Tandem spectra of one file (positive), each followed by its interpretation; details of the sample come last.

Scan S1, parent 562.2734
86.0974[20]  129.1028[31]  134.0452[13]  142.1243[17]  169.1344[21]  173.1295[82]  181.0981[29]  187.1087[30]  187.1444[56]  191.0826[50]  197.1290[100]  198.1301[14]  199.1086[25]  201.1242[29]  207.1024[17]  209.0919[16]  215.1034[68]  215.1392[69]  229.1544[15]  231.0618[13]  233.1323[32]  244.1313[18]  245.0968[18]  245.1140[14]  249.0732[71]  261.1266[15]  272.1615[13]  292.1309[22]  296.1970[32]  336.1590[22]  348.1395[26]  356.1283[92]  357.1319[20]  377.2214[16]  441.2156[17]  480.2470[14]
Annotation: C23H40N5O11+; most likely C23H39N5O11 as [M+H]+. No structure assigned. A better scan would help confirm this. Elutes at 2.5 min.
Assigned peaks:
  356.1283: C11H22N3O10+
  296.1970: C15H26N3O3+
  245.1140: C10H17N2O5+
  233.1323: C18H17+
  231.0618: C8H11N2O6+
  229.1544: C11H21N2O3+
  215.1392: C10H19N2O3+
  215.1034: C9H15N2O4+
  209.0919: C10H13N2O3+
  207.1024: C12H15O3+
  201.1242: C9H17N2O3+
  199.1086: C9H15N2O3+
  197.1290: C10H17N2O2+
  191.0826: C10H11N2O2+
  187.1444: C9H19N2O2+
  187.1087: C8H15N2O3+
  181.0981: C9H13N2O2+
  173.1295: C8H17N2O2+
  169.1344: C9H17N2O+
  142.1243: C8H16NO+
  129.1028: C6H13N2O+
  86.0974: C5H12N+

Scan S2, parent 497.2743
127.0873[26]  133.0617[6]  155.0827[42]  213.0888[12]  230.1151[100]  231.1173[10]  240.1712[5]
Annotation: Tentatively CCC(C)C(NC(=O)C1CCCN1C(=O)CN)C(=O)N1CCCC1C(=O)NC(CC(N)=O)C(=O)O or a related isomer (C22H36N6O7, [M+H]+). Class: Polypeptides. Elutes at 2.6 min.
Possible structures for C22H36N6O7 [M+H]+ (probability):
  CCC(C)C(NC(=O)C1CCCN1C(=O)CN)C(=O)N1CCCC1C(=O)NC(CC(N)=O)C(=O)O (0.30)
  CC(C)CC(NC(=O)C1CCCN1C(=O)CN)C(=O)N1CCCC1C(=O)NC(CC(N)=O)C(=O)O (in silico) (0.10)
  none of these (0.60)
Assigned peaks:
  240.1712: C12H22N3O2+
  155.0827: C7H11N2O2+
  133.0617: C4H9N2O3+
  127.0873: C6H11N2O+

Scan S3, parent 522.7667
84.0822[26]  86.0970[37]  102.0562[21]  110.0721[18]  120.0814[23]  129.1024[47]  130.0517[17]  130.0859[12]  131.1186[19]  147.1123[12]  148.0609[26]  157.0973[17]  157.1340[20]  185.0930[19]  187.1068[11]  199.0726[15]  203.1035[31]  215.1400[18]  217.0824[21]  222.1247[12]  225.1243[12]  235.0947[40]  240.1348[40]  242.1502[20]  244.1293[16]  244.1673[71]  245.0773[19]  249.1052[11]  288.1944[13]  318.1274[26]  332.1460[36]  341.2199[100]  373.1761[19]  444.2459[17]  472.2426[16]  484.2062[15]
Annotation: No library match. No formula scored well. Small ions: 102.0562 C4H8NO2+, 86.0970 C5H12N+, 84.0822 C5H10N+. Elutes at 2.6 min.

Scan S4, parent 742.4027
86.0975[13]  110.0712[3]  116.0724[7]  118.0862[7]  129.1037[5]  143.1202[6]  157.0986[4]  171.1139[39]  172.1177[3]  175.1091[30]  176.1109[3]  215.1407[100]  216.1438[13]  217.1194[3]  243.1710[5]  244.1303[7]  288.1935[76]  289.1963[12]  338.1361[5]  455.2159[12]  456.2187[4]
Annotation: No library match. No formula scored well. Small ions: 118.0862 C5H12NO2+, 116.0724 C5H10NO2+, 86.0975 C5H12N+. Elutes at 2.7 min.

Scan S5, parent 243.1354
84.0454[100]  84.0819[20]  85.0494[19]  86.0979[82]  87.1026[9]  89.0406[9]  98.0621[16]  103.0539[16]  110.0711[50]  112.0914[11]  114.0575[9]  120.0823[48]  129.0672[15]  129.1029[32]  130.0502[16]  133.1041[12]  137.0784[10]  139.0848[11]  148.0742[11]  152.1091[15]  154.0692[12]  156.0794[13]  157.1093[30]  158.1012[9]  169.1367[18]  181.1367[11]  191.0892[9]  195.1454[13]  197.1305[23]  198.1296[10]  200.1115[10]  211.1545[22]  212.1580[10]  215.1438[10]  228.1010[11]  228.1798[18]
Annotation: C11H19N2O4+; most likely C11H18N2O4 as [M+H]+. No structure assigned. A better scan would help confirm this. Elutes at 2.7 min.
Assigned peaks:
  197.1305: C10H17N2O2+ (loss of CH2O2)
  148.0742: C9H10NO+ (loss of C2H9NO3)
  139.0848: C7H11N2O+
  130.0502: C5H8NO3+
  129.1029: C6H13N2O+
  129.0672: C5H9N2O2+
  120.0823: C8H10N+
  103.0539: C8H7+
  86.0979: C5H12N+
  84.0819: C5H10N+
  84.0454: C4H6NO+

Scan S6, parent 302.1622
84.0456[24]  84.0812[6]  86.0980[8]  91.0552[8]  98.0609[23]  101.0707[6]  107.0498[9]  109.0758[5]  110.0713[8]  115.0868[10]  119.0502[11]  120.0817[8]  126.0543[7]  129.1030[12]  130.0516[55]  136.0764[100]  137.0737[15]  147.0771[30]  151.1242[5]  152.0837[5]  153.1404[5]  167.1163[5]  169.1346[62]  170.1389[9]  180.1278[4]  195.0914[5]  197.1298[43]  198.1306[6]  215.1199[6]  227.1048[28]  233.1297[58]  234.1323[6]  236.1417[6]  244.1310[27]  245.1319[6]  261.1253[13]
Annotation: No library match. No formula scored well. Small ions: 153.1404 C9H17N2+, 151.1242 C9H15N2+, 115.0868 C5H11N2O+, 101.0707 C4H9N2O+, 86.0980 C5H12N+, 84.0812 C5H10N+, 84.0456 C4H6NO+. Elutes at 2.7 min.

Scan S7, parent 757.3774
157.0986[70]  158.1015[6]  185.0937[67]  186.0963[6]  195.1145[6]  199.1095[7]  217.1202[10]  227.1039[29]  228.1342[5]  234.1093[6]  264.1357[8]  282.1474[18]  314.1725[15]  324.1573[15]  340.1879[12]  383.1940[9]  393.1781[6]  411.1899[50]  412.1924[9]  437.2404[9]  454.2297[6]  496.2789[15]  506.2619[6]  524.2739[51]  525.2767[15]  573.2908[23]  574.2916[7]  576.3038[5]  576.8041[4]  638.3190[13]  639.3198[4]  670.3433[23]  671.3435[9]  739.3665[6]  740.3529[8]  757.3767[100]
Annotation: C32H53N8O13+; most likely C32H52N8O13 as [M+H]+. No structure assigned. Elutes at 2.8 min.
Assigned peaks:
  757.3767: precursor
  740.3529: C32H50N7O13+ (loss of NH3)
  739.3665: C32H51N8O12+ (loss of H2O)
  670.3433: C29H48N7O11+ (loss of C3H5NO2)
  228.1342: C10H18N3O3+
  195.1145: C10H15N2O2+
  185.0937: C8H13N2O3+
  157.0986: C7H13N2O2+

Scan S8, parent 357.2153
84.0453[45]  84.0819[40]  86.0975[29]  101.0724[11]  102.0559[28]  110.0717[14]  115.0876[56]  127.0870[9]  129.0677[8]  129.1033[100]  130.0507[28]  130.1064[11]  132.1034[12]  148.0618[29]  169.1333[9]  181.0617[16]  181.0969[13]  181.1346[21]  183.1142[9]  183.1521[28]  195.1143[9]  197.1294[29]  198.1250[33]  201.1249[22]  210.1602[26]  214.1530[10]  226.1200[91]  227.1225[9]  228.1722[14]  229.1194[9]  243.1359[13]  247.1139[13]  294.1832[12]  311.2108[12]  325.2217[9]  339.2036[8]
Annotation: C16H29N4O5+; most likely C16H28N4O5 as [M+H]+. No structure assigned. A better scan would help confirm this. Elutes at 2.8 min.
Possible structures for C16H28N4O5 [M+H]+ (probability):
  Pro-Gln-Ile, CCC(C)C(NC(=O)C(CCC(N)=O)NC(=O)C1CCCN1)C(=O)O (0.14)
  none of these (0.86)
Assigned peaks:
  339.2036: C16H27N4O4+ (loss of H2O)
  311.2108: C15H27N4O3+ (loss of CH2O2)
  294.1832: C15H24N3O3+ (loss of CH5NO2)
  243.1359: C11H19N2O4+
  229.1194: C10H17N2O4+
  228.1722: C11H22N3O2+
  226.1200: C10H16N3O3+
  214.1530: C10H20N3O2+
  210.1602: C11H20N3O+
  201.1249: C9H17N2O3+
  198.1250: C9H16N3O2+
  197.1294: C10H17N2O2+
  195.1143: C10H15N2O2+
  183.1142: C9H15N2O2+
  181.1346: C10H17N2O+
  181.0969: C9H13N2O2+
  181.0617: C8H9N2O3+
  169.1333: C9H17N2O+
  148.0618: C5H10NO4+
  132.1034: C6H14NO2+
  130.0507: C5H8NO3+
  129.1033: C6H13N2O+
  129.0677: C5H9N2O2+
  127.0870: C6H11N2O+
  115.0876: C5H11N2O+
  110.0717: C5H8N3+
  102.0559: C4H8NO2+
  101.0724: C4H9N2O+
  86.0975: C5H12N+
  84.0819: C5H10N+
  84.0453: C4H6NO+

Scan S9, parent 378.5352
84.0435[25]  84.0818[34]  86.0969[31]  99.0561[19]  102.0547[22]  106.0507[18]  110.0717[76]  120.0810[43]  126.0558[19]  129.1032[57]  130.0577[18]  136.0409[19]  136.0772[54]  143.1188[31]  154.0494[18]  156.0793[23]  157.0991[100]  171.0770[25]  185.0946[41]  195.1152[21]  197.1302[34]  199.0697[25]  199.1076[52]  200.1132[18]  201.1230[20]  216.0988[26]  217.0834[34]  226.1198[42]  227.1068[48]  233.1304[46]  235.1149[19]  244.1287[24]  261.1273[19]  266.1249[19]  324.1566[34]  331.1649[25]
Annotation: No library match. No formula scored well. Small ions: 102.0547 C4H8NO2+, 99.0561 C4H7N2O+, 86.0969 C5H12N+, 84.0818 C5H10N+. Elutes at 2.8 min.

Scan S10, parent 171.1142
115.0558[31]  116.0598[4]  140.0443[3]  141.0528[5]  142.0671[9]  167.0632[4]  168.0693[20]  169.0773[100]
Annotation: Ion formula probably C8H15N2O2+. Some main peaks are unassigned, so the spectrum may be mixed. Elutes at 2.9 min.

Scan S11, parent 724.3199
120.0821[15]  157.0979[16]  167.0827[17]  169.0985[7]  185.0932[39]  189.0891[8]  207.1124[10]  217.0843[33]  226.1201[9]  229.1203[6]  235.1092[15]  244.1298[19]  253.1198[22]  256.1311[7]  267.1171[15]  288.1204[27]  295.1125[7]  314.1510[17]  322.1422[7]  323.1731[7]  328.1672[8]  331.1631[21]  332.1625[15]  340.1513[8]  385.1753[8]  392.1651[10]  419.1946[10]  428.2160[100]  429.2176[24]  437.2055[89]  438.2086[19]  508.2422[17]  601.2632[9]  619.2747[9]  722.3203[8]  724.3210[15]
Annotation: Ion formula probably C31H46N7O13+. Elutes at 2.9 min.
Assigned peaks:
  724.3210: precursor
  619.2747: C28H39N6O10+
  207.1124: C11H15N2O2+
  185.0932: C8H13N2O3+
  169.0985: C8H13N2O2+
  167.0827: C8H11N2O2+
  157.0979: C7H13N2O2+
  120.0821: C8H10N+

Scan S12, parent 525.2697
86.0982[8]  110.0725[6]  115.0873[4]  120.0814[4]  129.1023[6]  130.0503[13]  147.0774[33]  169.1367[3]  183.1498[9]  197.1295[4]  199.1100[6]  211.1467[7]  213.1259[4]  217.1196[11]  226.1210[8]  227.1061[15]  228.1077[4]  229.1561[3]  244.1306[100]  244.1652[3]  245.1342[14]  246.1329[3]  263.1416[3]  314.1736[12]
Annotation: Ion formula probably C23H37N6O8+. Elutes at 3.0 min.
Assigned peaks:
  197.1295: C10H17N2O2+
  183.1498: C10H19N2O+
  147.0774: C5H11N2O3+
  130.0503: C5H8NO3+
  129.1023: C6H13N2O+
  120.0814: C8H10N+
  86.0982: C5H12N+

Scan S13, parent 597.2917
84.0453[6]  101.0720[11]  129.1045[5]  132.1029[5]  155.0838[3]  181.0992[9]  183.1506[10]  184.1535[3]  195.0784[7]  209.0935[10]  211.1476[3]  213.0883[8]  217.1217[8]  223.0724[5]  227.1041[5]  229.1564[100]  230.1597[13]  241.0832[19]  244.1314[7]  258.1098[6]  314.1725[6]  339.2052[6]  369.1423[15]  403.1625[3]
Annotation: C26H41N6O10+; most likely C26H40N6O10 as [M+H]+. No structure assigned. A better scan would help confirm this. Elutes at 3.0 min.
Possible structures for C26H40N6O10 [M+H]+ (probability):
  CCC(C)C(NC(=O)C1CCCN1C(=O)C(CCC(N)=O)NC(=O)C(CCC(=O)O)NC(=O)C1CCC(=O)N1)C(=O)O (in silico) (0.10)
  none of these (0.90)
Assigned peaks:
  369.1423: C15H21N4O7+
  209.0935: C10H13N2O3+
  183.1506: C10H19N2O+
  132.1029: C6H14NO2+
  101.0720: C4H9N2O+
  84.0453: C4H6NO+

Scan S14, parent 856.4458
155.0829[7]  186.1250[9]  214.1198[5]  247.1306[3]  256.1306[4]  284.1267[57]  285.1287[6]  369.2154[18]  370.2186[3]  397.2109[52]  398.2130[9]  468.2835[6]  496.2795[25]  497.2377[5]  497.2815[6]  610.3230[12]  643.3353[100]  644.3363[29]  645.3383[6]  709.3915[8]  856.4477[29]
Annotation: C37H62N9O14+; most likely C37H61N9O14 as [M+H]+. No structure assigned. A better scan would help confirm this. Elutes at 3.2 min.
Assigned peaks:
  856.4477: precursor
  214.1198: C9H16N3O3+
  186.1250: C8H16N3O2+
  155.0829: C7H11N2O2+

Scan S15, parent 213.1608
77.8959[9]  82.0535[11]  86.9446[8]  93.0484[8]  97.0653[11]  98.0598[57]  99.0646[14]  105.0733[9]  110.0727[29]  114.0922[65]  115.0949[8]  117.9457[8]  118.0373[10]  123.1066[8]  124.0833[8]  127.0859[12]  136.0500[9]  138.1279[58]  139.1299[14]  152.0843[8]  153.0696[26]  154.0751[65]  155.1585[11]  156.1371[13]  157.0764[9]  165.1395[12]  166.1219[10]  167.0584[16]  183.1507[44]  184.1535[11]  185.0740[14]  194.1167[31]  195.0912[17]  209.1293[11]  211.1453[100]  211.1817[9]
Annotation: Ion formula C11H21N2O2+; adduct and structure open. A better scan would help confirm this. Elutes at 3.2 min.

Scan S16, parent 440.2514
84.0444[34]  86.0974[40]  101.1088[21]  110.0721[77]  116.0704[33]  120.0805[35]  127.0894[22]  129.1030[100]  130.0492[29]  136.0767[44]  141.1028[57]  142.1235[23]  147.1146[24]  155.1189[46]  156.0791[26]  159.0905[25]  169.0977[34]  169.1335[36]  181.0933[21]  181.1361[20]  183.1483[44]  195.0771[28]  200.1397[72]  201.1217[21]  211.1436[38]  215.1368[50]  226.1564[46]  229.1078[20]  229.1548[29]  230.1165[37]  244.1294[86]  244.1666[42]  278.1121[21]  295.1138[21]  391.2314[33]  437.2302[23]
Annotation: C20H34N5O6+; most likely C20H33N5O6 as [M+H]+. No structure assigned. A better scan would help confirm this. Elutes at 3.2 min.
Possible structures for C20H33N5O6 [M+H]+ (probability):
  CCC(C)C(NC(=O)C1CCCN1C(=O)C1CCCN1C(=O)C(N)CC(N)=O)C(=O)O (in silico) (0.07)
  CC(C)CC(NC(=O)C1CCCN1C(=O)C1CCCN1C(=O)C(N)CC(N)=O)C(=O)O (in silico) (0.05)
  none of these (0.88)
Assigned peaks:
  244.1666: C11H22N3O3+
  244.1294: C10H18N3O4+
  230.1165: C14H16NO2+
  229.1548: C11H21N2O3+
  226.1564: C11H20N3O2+
  211.1436: C11H19N2O2+
  200.1397: C9H18N3O2+
  195.0771: C9H11N2O3+
  183.1483: C10H19N2O+
  181.0933: C4H13N4O4+
  169.1335: C9H17N2O+
  169.0977: C8H13N2O2+
  159.0905: C10H11N2+
  156.0791: C11H10N+
  155.1189: C8H15N2O+
  147.1146: C6H15N2O2+
  142.1235: C8H16NO+
  141.1028: C7H13N2O+
  136.0767: C8H10NO+
  130.0492: C5H8NO3+
  129.1030: C6H13N2O+
  120.0805: C8H10N+
  116.0704: C5H10NO2+
  110.0721: C5H8N3+
  101.1088: C5H13N2+
  86.0974: C5H12N+
  84.0444: C4H6NO+

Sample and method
Source given for the study: environmental samples
Mass spectrometer: maXis
Preparation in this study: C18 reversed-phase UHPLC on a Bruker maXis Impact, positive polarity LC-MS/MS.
Material: bacterial isolate
Setting: cave
Study: Cave Bacteria Metabolic Profiling
